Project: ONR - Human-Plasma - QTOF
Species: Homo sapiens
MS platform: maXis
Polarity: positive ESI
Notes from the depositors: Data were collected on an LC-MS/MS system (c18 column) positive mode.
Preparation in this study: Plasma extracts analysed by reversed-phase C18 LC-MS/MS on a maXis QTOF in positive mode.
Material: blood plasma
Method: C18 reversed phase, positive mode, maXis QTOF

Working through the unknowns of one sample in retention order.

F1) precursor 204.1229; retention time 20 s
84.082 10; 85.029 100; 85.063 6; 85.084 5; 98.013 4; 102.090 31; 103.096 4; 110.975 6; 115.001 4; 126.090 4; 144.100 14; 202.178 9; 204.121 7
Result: Ion formula C9H18NO4+; adduct and structure open. A better scan would help confirm this.
Assigned peaks: 85.029 = C4H5O2+ | 102.090 = C5H12NO+ | 204.121 = precursor

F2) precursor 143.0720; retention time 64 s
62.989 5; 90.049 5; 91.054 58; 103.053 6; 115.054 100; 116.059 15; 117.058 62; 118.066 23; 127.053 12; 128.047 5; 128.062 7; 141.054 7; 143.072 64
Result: By mass alone: 115.054 C9H7+, 91.054 C7H7+. Possible markers: 91.054 (benzyl or tropylium). No formula scored well. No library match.

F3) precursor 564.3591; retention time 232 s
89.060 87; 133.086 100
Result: Tentatively dodecaethylene glycol, OCCOCCOCCOCCOCCOCCOCCOCCOCCOCCOCCOCCO (C24H50O13, [M+NH4]+).
Ranked candidates for C24H50O13 [M+NH4]+: 0.64 dodecaethylene glycol, OCCOCCOCCOCCOCCOCCOCCOCCOCCOCCOCCOCCO | 0.04 OCCOCCOCCOCCOCCOCCCCOCCOCCOCCOCCOCCOO | 0.32 not listed
Assigned peaks: 89.060 = C4H9O2+ | 133.086 = C6H13O3+

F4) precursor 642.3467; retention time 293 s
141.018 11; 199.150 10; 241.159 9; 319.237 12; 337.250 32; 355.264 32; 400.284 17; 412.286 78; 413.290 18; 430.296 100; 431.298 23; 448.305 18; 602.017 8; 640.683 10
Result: Tentatively CC(CCC(=O)NCC(=O)O)C1CCC2C3C(O)CC4CC(OC5OC(C(=O)O)C(O)C(O)C5O)CCC4(C)C3CC(O)C12C or a related isomer (C32H51NO12, [M+H]+).
Ranked candidates for C32H51NO12 [M+H]+: 0.18 CC(CCC(=O)NCC(=O)O)C1CCC2C3C(O)CC4CC(OC5OC(C(=O)O)C(O)C(O)C5O)CCC4(C)C3CC(O)C12C | 0.08 CC(CCC(=O)NCC(=O)O)C1CCC2C3CCC4CC(OC5OC(C(=O)O)C(O)C(O)C5O)CC(O)C4(C)C3CC(O)C12C | 0.03 CC(CCC(=O)NCC(=O)O)C1CCC2C3C(O)C(OC4OC(C(=O)O)C(O)C(O)C4O)C4CC(O)CCC4(C)C3CCC12C (in silico) | 0.71 not listed
Assigned peaks: 141.018 = C6H5O4+ | 241.159 = C17H21O+ | 337.250 = C24H33O+ | 355.264 = C24H35O2+ | 400.284 = C25H38NO3+ | 430.296 = C26H40NO4+ | 448.305 = C26H42NO5+

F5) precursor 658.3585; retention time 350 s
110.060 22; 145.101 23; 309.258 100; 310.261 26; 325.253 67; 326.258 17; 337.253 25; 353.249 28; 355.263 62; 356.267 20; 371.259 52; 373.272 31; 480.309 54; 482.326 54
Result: Neutral losses: C6H8O6 to 482.326. By mass alone: 145.101 C11H13+. No formula scored well. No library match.

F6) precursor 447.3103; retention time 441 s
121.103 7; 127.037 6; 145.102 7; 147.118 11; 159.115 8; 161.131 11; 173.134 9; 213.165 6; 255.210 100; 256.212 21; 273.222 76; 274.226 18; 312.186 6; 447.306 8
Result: By mass alone: 161.131 C12H17+, 145.102 C11H13+. No formula scored well. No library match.

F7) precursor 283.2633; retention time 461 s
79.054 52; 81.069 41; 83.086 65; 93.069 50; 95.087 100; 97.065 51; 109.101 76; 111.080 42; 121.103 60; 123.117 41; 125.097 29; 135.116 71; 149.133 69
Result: Ion formula C18H35O2+; adduct and structure open.
Assigned peaks: 79.054 = C6H7+ | 81.069 = C6H9+ | 83.086 = C6H11+ | 93.069 = C7H9+ | 97.065 = C6H9O+ | 109.101 = C8H13+ | 111.080 = C7H11O+ | 123.117 = C9H15+ | 135.116 = C10H15+ | 149.133 = C11H17+

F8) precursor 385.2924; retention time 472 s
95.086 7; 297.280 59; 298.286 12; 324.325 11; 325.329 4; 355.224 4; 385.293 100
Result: By mass alone: 95.086 C7H11+. Formula candidates: C22H41O5+, score 0.22. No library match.

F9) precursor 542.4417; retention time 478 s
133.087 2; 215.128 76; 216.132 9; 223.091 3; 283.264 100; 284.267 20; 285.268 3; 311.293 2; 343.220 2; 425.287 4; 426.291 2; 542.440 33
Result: Tentative composition C31H60NO6+.
Ranked candidates for C31H60NO6 [M]+: 0.15 CCCCCCCCCCCCCCCC(=O)OCC[N+](C)(C)CCOC(=O)CCCCCCCC(=O)O (in silico) | 0.85 not listed
Assigned peaks: 215.128 = C11H19O4+ | 283.264 = C18H35O2+ | 542.440 = precursor

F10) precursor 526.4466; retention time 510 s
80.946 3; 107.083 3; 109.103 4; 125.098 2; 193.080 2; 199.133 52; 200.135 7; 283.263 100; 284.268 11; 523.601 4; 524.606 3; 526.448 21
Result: Formula candidates: C31H60NO5+, score 0.74. If C31H60NO5+: fragments: 283.263 C18H35O2+, 199.133 C11H19O3+. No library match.
